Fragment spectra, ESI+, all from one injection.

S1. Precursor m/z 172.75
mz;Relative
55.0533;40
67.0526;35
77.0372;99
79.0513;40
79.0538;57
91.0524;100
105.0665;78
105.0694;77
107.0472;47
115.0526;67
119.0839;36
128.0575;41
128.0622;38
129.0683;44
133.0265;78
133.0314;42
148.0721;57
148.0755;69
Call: No confident match or formula. Observed at 15.8 min.

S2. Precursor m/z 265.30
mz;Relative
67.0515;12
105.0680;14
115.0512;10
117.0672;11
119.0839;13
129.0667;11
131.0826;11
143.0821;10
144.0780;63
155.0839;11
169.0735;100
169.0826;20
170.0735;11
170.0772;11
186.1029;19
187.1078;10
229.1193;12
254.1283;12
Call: Unknown. Observed at 15.8 min.

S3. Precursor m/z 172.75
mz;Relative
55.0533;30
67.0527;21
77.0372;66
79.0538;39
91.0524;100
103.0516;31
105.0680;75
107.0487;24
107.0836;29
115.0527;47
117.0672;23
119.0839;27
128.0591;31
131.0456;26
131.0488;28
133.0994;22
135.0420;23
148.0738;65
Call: Not annotated. Observed at 15.8 min.

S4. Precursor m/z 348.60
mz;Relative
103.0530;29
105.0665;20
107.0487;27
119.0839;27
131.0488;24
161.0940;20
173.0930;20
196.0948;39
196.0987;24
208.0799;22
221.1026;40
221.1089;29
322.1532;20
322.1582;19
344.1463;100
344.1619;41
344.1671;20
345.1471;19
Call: Low-mass fragments fit 131.0488 C9H7O+. Observed at 15.8 min.

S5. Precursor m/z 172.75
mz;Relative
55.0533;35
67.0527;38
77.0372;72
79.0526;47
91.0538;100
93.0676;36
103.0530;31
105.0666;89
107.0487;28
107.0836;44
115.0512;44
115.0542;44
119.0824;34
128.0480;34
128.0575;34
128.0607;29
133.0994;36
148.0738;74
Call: No confident match or formula. Observed at 15.8 min.

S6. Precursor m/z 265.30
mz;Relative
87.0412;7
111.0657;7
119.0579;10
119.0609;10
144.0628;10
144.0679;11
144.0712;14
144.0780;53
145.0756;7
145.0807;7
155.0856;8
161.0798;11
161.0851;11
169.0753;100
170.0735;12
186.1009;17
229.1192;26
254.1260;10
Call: Unknown. Observed at 15.8 min.

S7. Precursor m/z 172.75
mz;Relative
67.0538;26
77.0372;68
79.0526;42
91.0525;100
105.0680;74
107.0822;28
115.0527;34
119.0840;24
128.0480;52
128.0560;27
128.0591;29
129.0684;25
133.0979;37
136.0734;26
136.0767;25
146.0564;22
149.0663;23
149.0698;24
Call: No annotation. Observed at 15.8 min.

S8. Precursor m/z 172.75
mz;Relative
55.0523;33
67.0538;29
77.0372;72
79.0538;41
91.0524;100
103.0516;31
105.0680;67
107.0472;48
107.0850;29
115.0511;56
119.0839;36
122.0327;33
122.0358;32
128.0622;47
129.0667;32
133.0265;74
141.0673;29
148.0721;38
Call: Unassigned. Observed at 15.8 min.

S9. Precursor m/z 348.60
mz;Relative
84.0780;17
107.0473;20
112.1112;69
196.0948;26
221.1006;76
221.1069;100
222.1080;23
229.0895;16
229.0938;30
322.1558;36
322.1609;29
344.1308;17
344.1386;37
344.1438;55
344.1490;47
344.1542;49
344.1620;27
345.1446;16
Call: No confident match or formula. Observed at 15.8 min.

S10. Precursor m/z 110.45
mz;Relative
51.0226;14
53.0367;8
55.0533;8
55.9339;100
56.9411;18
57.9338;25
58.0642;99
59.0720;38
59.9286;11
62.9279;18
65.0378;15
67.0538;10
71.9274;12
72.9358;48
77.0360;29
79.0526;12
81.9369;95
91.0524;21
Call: Unassigned. Observed at 15.8 min.

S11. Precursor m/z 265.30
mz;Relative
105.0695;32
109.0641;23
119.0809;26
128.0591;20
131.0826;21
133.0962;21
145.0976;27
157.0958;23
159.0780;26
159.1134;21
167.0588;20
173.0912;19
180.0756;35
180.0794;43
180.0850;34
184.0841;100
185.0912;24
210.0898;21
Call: Unknown. Observed at 15.8 min.

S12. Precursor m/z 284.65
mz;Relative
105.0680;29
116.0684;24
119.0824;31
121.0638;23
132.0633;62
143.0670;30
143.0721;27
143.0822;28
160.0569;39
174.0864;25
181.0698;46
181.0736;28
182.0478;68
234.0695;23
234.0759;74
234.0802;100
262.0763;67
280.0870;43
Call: No annotation. Observed at 15.8 min.

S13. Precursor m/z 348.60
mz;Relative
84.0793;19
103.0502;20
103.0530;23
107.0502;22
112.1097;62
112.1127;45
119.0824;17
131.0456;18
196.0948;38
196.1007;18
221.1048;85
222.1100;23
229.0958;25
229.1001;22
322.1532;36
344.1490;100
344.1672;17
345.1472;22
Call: Low-mass fragments fit 103.0502 C3H7N2O2+. Observed at 15.8 min.

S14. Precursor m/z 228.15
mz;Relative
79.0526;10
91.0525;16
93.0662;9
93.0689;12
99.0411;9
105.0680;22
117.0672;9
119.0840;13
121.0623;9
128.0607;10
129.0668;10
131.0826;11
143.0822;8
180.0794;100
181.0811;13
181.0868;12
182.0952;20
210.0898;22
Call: Not annotated. Observed at 15.8 min.

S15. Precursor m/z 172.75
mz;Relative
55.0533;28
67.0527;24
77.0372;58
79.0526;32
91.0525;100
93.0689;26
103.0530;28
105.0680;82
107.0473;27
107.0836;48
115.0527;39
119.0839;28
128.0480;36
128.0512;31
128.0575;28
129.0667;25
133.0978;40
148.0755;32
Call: No annotation. Observed at 15.8 min.

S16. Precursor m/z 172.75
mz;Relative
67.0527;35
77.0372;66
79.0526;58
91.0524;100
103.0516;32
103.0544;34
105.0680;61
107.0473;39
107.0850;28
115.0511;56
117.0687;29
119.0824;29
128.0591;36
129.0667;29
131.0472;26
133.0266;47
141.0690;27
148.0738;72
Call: Unknown. Observed at 15.8 min.

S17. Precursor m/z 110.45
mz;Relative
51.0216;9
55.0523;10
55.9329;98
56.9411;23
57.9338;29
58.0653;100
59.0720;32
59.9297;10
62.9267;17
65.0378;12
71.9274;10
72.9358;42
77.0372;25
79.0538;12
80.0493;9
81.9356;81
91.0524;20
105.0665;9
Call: Unassigned. Observed at 15.8 min.

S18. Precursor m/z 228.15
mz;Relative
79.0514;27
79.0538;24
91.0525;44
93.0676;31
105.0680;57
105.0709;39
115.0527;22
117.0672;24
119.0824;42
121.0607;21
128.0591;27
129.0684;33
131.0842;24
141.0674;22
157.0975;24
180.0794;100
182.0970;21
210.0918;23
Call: Low-mass fragments fit 79.0538 C6H7+. Observed at 15.8 min.

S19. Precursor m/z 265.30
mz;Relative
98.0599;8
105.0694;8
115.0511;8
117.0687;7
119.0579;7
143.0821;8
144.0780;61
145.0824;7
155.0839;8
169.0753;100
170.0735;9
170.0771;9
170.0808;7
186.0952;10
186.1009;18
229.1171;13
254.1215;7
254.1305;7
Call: No annotation. Observed at 15.8 min.

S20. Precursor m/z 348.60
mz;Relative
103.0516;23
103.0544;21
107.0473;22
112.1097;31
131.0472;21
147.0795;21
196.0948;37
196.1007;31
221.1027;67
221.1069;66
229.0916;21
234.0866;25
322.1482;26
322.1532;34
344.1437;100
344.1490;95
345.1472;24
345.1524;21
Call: Low-mass fragments fit 103.0544 C8H7+. Observed at 15.8 min.

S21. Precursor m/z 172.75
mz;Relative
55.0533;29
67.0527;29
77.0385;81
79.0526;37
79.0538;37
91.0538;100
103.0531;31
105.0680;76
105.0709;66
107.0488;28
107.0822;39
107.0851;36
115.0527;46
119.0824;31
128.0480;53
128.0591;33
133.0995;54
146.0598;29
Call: Unassigned. Observed at 15.8 min.

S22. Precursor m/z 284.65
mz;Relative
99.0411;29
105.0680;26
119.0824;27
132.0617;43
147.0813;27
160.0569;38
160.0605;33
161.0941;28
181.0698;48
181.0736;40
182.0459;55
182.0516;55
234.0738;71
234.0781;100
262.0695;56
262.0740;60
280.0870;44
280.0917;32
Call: Unknown. Observed at 15.8 min.

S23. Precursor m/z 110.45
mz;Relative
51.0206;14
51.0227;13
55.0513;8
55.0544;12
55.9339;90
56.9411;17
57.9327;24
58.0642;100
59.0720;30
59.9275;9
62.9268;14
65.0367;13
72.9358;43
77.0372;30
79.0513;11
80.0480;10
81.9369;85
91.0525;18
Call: No confident match or formula. Observed at 15.8 min.

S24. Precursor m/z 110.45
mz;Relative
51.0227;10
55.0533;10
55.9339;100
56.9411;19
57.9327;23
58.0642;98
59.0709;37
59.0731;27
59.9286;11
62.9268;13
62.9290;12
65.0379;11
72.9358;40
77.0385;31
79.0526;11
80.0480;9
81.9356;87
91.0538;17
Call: No confident match or formula. Observed at 15.8 min.

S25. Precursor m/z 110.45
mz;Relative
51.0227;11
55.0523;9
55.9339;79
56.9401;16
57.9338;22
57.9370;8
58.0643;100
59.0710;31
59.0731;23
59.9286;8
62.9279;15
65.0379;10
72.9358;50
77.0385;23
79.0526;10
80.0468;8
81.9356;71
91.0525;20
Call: No annotation. Observed at 15.8 min.

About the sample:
Organism listed for the study: Water
Preparation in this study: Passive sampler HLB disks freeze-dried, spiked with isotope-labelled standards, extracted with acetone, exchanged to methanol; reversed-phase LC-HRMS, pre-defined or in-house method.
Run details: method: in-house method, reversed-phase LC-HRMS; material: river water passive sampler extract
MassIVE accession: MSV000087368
